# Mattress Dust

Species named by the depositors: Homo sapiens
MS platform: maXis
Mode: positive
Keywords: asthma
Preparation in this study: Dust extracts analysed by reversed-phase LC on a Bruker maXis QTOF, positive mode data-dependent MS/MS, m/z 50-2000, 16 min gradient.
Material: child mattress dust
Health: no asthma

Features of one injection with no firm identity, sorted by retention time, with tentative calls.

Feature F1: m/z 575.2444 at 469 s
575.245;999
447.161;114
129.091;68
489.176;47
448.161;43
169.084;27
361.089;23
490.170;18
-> Formula candidates: C25H39N2O13+ 0.10. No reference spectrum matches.

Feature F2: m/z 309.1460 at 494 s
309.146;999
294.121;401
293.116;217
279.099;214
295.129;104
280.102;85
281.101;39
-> Formula candidates: C13H26O6P+ 0.27; C20H21O3+ 0.21. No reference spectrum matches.

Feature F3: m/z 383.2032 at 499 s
383.201;999 [C18H32NaO7+ (precursor)]
327.139;160 [C14H24NaO7+ loss of C4H8]
267.116;100
281.133;69 [C13H22NaO5+ loss of C5H10O2]
207.060;30 [C9H12NaO4+ loss of C9H20O3]
328.145;30
253.065;17 [C10H14NaO6+ loss of C8H18O]
271.074;13 [C10H16NaO7+ loss of C8H16]
225.072;13 [C9H14NaO5+ loss of C9H18O2]
268.120;12
272.076;11
269.120;10
-> [M+Na]+ of C18H32O7, probably Tributyl citrate, CCCCOC(=O)CC(O)(CC(=O)OCCCC)C(=O)OCCCC. Likely class: Carboxylic acids and derivatives. Estimated probability 0.87.
Ranked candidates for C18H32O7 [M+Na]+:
- Tributyl citrate, CCCCOC(=O)CC(O)(CC(=O)OCCCC)C(=O)OCCCC (87%)
- tris(2-methylpropyl) 2-hydroxypropane-1,2,3-tricarboxylate, CC(C)COC(=O)CC(O)(CC(=O)OCC(C)C)C(=O)OCC(C)C (6%)
- none of these (7%)

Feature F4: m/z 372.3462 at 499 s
283.261;999 [C18H35O2+ loss of C4H11NO]
310.308;271 [C20H40NO+ loss of C2H6O2]
284.263;144
372.345;96 [C22H46NO3+ (precursor)]
311.310;87
354.334;37
285.265;24
313.274;20
-> Likely formula C22H45NO3 ([M+H]+, ion C22H46NO3+). Estimated probability 0.82.
Ranked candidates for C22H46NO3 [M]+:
- 2-hexadecanoyloxyethyl-(2-hydroxyethyl)-dimethylazanium, CCCCCCCCCCCCCCCC(=O)OCC[N+](C)(C)CCO (11%)
- none of these (89%)

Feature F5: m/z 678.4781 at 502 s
247.203;999 [C17H27O+]
291.230;911 [C19H31O2+]
133.085;871 [C6H13O3+]
177.110;464
678.478;389 [C35H68NO11+ (precursor)]
661.445;316 [C35H65O11+ loss of NH3]
165.089;304 [C10H13O2+]
335.255;246 [C21H35O3+]
248.207;234
221.136;214 [C10H21O5+]
147.080;210 [C10H11O+]
292.228;196 [C18H30NO2+]
273.221;184 [C19H29O+]
121.064;147 [C8H9O+]
209.114;145 [C12H17O3+]
191.107;141 [C12H15O2+]
265.160;141 [C19H21O+]
175.094;130 [C8H15O4+]
662.456;129
535.305;120 [C26H47O11+ loss of C9H21N]
317.243;105 [C21H33O2+]
309.184;97 [C21H25O2+]
163.069;77
135.078;73
536.321;73
253.152;72
318.252;69
289.212;68 [C19H29O2+]
167.103;65
161.094;64 [C11H13O+]
274.218;64 [C18H28NO+]
293.240;62
193.122;61 [C12H17O2+]
211.131;60 [C12H19O3+]
299.170;58 [C12H27O8+]
163.111;58 [C11H15O+]
-> [M+NH4]+ of C35H64O11; a weak lead is CCCCCCCCCc1ccc(OCCOCCOCCOCCOCCOCCOCCOCCOCCOCCO)cc1 or something close to it. Estimated probability 0.50.
Ranked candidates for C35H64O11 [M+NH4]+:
- CCCCCCCCCc1ccc(OCCOCCOCCOCCOCCOCCOCCOCCOCCOCCO)cc1 (27%)
- CCCCCCC(C)(C)c1ccc(OCCOCCOCCOCCOCCOCCOCCOCCOCCOCCO)cc1 (16%)
- CC(C)CC(C)CC(C)c1ccc(OCCOCCOCCOCCOCCOCCOCCOCCOCCOCCO)cc1 (4%)
- none of these (53%)

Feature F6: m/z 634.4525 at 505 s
291.229;999 [C19H31O2+]
247.203;759 [C17H27O+]
133.085;489 [C6H13O3+]
177.111;452
165.089;393 [C10H13O2+]
147.080;228 [C10H11O+]
292.232;183
121.065;175 [C8H9O+]
617.427;142 [C33H61O10+ loss of NH3]
634.448;134 [C33H64NO10+ (precursor)]
248.207;131
335.256;131 [C21H35O3+]
209.115;120 [C12H17O3+]
273.218;119 [C19H29O+]
491.282;117 [C24H43O10+ loss of C9H21N]
149.097;95 [C10H13O+]
618.422;94 [C32H60NO10+ loss of CH4]
134.088;88
221.137;83 [C10H21O5+]
191.105;79 [C12H15O2+]
175.096;75 [C8H15O4+]
163.108;70
211.131;65 [C12H19O3+]
632.275;65
131.069;56 [C6H11O3+]
309.187;56
492.282;53
619.417;51
317.241;51
193.120;49 [C12H17O2+]
167.104;46 [C10H15O2+]
261.221;45 [C18H29O+]
207.134;44
122.068;42
253.141;42 [C14H21O4+]
119.088;41
-> [M+NH4]+ of C33H60O10; best candidate, uncertain: Nonoxynol-9, CCCCCCCCCc1ccc(OCCOCCOCCOCCOCCOCCOCCOCCOCCO)cc1. Likely class: Phenol ethers. Estimated probability 0.53.
Ranked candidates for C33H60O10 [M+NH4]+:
- Nonoxynol-9, CCCCCCCCCc1ccc(OCCOCCOCCOCCOCCOCCOCCOCCOCCO)cc1 (53%)
- CCC(C)CCC(CC)c1ccc(OCCOCCOCCOCCOCCOCCOCCOCCOCCO)cc1 (7%)
- CCC(C)CC(C)(CC)c1ccc(OCCOCCOCCOCCOCCOCCOCCOCCOCCO)cc1 (6%)
- CCCCCCC(C)(C)c1ccc(OCCOCCOCCOCCOCCOCCOCCOCCOCCO)cc1 (5%)
- none of these (29%)

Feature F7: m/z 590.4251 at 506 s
291.229;999 [C19H31O2+]
247.203;951 [C17H27O+]
133.086;490
165.090;443 [C10H13O2+]
177.112;340
121.064;324 [C8H9O+]
248.206;287
292.231;282
573.398;233 [C31H57O9+ loss of NH3]
209.115;222 [C12H17O3+]
147.079;214 [C10H11O+]
447.255;181 [C22H39O9+ loss of C9H21N]
273.221;115 [C19H29O+]
149.094;112 [C10H13O+]
166.091;111
221.138;106
191.104;101 [C12H15O2+]
590.420;99 [C31H60NO9+ (precursor)]
335.256;97
134.089;81
574.397;74 [C30H56NO9+ loss of CH4]
336.259;70
265.164;68 [C12H25O6+]
403.227;68 [C20H35O8+ loss of C11H25NO]
119.086;66 [C9H11+]
235.128;60
207.138;57 [C13H19O2+]
317.244;57 [C21H33O2+]
122.069;54
163.109;52
178.115;52
255.150;50
191.140;49 [C13H19O+]
210.118;49
135.078;48
253.141;45 [C14H21O4+]
-> [M+NH4]+ of C31H56O9; a weak lead is CCCCCCCCCc1ccc(OCCOCCOCCOCCOCCOCCOCCOCCO)cc1 or something close to it. Likely class: Benzene and substituted derivatives. Estimated probability 0.52.
Ranked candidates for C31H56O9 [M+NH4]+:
- CCCCCCC(C)(C)c1ccc(OCCOCCOCCOCCOCCOCCOCCOCCO)cc1 (19%)
- CCCCCCCCCc1ccc(OCCOCCOCCOCCOCCOCCOCCOCCO)cc1 (19%)
- none of these (62%)

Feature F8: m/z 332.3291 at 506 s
332.328;999 [C23H42N+ (precursor)]
240.266;908 [C16H34N+ loss of C7H8]
91.056;218
241.268;158
312.316;36
-> [M]+ of C23H42N; a weak lead is dodecyl-[(4-ethylphenyl)methyl]-dimethylazanium, CCCCCCCCCCCC[N+](C)(C)Cc1ccc(CC)cc1 or something close to it. This scan alone may not settle the call. Estimated probability 0.54.
Ranked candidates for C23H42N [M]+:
- dodecyl-[(4-ethylphenyl)methyl]-dimethylazanium, CCCCCCCCCCCC[N+](C)(C)Cc1ccc(CC)cc1 (54%)
- none of these (46%)

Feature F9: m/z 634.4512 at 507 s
247.203;999 [C17H27O+]
291.229;908 [C19H31O2+]
133.085;684 [C6H13O3+]
177.110;611
292.232;350
165.088;285
147.081;280 [C10H11O+]
149.093;278
121.065;263 [C8H9O+]
617.424;241 [C33H61O10+ loss of NH3]
248.205;214
209.115;199 [C12H17O3+]
634.447;188 [C33H64NO10+ (precursor)]
491.283;161 [C24H43O10+ loss of C9H21N]
163.111;132 [C11H15O+]
273.216;126
618.430;126
191.102;108
235.133;97 [C14H19O3+]
135.082;96
221.135;95
166.090;86
178.112;84
631.267;83
335.257;71 [C21H35O3+]
175.093;70
317.248;66 [C21H33O2+]
245.184;64
134.090;61
632.273;60
265.163;60 [C12H25O6+]
150.103;57
309.186;57
289.212;57 [C19H29O2+]
403.240;54
167.104;53 [C10H15O2+]
-> [M+NH4]+ of C33H60O10; best candidate, uncertain: Nonoxynol-9, CCCCCCCCCc1ccc(OCCOCCOCCOCCOCCOCCOCCOCCOCCO)cc1. Likely class: Phenol ethers. Estimated probability 0.53.
Ranked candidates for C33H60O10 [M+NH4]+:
- Nonoxynol-9, CCCCCCCCCc1ccc(OCCOCCOCCOCCOCCOCCOCCOCCOCCO)cc1 (53%)
- CCC(C)CCC(CC)c1ccc(OCCOCCOCCOCCOCCOCCOCCOCCOCCO)cc1 (7%)
- CCC(C)CC(C)(CC)c1ccc(OCCOCCOCCOCCOCCOCCOCCOCCOCCO)cc1 (6%)
- CCCCCCC(C)(C)c1ccc(OCCOCCOCCOCCOCCOCCOCCOCCOCCO)cc1 (5%)
- none of these (29%)

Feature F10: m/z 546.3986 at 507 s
247.203;999 [C17H27O+]
291.228;902 [C19H31O2+]
133.086;529
165.089;513 [C10H13O2+]
121.063;376 [C8H9O+]
177.110;310
147.079;290 [C10H11O+]
529.371;274 [C29H53O8+ loss of NH3]
403.228;247 [C20H35O8+ loss of C9H21N]
209.114;219 [C12H17O3+]
248.207;184
292.232;135
135.080;127 [C9H11O+]
335.254;107
163.110;89 [C11H15O+]
404.232;80
166.094;77
530.372;76
253.138;69
149.095;65 [C10H13O+]
211.131;63 [C12H19O3+]
336.258;62
221.137;59
249.205;58
315.177;56 [C16H27O6+]
149.135;53
297.167;52 [C16H25O5+]
359.205;51 [C18H31O7+ loss of C11H25NO]
191.103;51
105.072;50
107.049;49 [C7H7O+]
119.051;48
135.116;47 [C10H15+]
293.237;47
191.141;46 [C13H19O+]
89.061;45
-> [M+NH4]+ of C29H52O8; a weak lead is CCCCCCCCCc1ccc(OCCOCCOCCOCCOCCOCCOCCO)cc1 or something close to it. Estimated probability 0.51.
Ranked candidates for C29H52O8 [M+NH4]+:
- CCCCCCCCCc1ccc(OCCOCCOCCOCCOCCOCCOCCO)cc1 (21%)
- CCCCCCC(C)(C)c1ccc(OCCOCCOCCOCCOCCOCCOCCO)cc1 (17%)
- none of these (62%)

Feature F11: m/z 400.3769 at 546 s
311.292;999 [C20H39O2+ loss of C4H11NO]
312.296;245
400.376;141 [C24H50NO3+ (precursor)]
129.017;68
139.002;59
185.079;45
313.298;24
-> [M]+ of C24H50NO3; a weak lead is 2-hydroxyethyl-dimethyl-(2-octadecanoyloxyethyl)azanium, CCCCCCCCCCCCCCCCCC(=O)OCC[N+](C)(C)CCO or something close to it. Estimated probability 0.58.
Ranked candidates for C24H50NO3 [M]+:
- 2-hydroxyethyl-dimethyl-(2-octadecanoyloxyethyl)azanium, CCCCCCCCCCCCCCCCCC(=O)OCC[N+](C)(C)CCO (58%)
- none of these (42%)

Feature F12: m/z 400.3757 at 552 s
311.291;999 [C20H39O2+ loss of C4H11NO]
312.294;209
400.372;146 [C24H50NO3+ (precursor)]
129.018;103
139.001;81
313.300;54
-> The ion is C24H50NO3+. This scan alone may not settle the call. Estimated probability 0.95.
Ranked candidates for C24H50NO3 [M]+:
- 2-hydroxyethyl-dimethyl-(2-octadecanoyloxyethyl)azanium, CCCCCCCCCCCCCCCCCC(=O)OCC[N+](C)(C)CCO (42%)
- none of these (58%)

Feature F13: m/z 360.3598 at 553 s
360.359;999 [C25H46N+ (precursor)]
268.296;970 [C18H38N+ loss of C7H8]
269.300;139
91.055;132 [C7H7+]
251.042;29
340.351;28
-> [M]+ of C25H46N; a weak lead is Cetalkonium, CCCCCCCCCCCCCCCC[N+](C)(C)Cc1ccccc1 or something close to it. Likely class: Benzene and substituted derivatives. This scan alone may not settle the call. Estimated probability 0.54.
Ranked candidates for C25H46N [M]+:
- Cetalkonium, CCCCCCCCCCCCCCCC[N+](C)(C)Cc1ccccc1 (54%)
- benzyl-(2-ethyltetradecyl)-dimethylazanium, CCCCCCCCCCCCC(CC)C[N+](C)(C)Cc1ccccc1 (5%)
- benzyl-dimethyl-(2-methylpentadecyl)azanium, CCCCCCCCCCCCCC(C)C[N+](C)(C)Cc1ccccc1 (3%)
- none of these (38%)

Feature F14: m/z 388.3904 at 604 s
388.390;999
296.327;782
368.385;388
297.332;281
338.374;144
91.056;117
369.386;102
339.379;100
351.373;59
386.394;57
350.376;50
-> [M]+ of C27H50N: N-Benzyldimethylstearyl ammonium, CCCCCCCCCCCCCCCCCC[N+](C)(C)Cc1ccccc1, or an isomer much like it.

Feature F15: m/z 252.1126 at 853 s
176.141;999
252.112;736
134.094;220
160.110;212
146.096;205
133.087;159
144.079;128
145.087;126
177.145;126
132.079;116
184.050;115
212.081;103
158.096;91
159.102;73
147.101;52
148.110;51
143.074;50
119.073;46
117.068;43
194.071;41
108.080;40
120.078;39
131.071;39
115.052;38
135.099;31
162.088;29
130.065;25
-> Precursor loses C5H8 to 184.050. Formula candidates: C14H19ClNO+ 0.25. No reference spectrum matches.

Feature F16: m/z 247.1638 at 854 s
124.087;999 [C6H10N3+ loss of C6H9N3]
148.086;304 [C8H10N3+ loss of C4H9N3]
165.111;152 [C8H13N4+ loss of C4H6N2]
107.061;103 [C6H7N2+ loss of C6H12N4]
125.088;62
149.087;55
189.111;53 [C10H13N4+ loss of C2H6N2]
206.138;22
-> Best ion formula, uncertain: C12H19N6+. Estimated probability 0.74.

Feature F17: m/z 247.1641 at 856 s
124.087;999 [C6H10N3+ loss of C6H9N3]
148.086;390 [C8H10N3+ loss of C4H9N3]
165.112;184 [C8H13N4+ loss of C4H6N2]
107.060;93 [C6H7N2+ loss of C6H12N4]
189.112;86 [C10H13N4+ loss of C2H6N2]
125.089;81
149.087;45
-> Best ion formula, uncertain: C12H19N6+. Estimated probability 0.74.
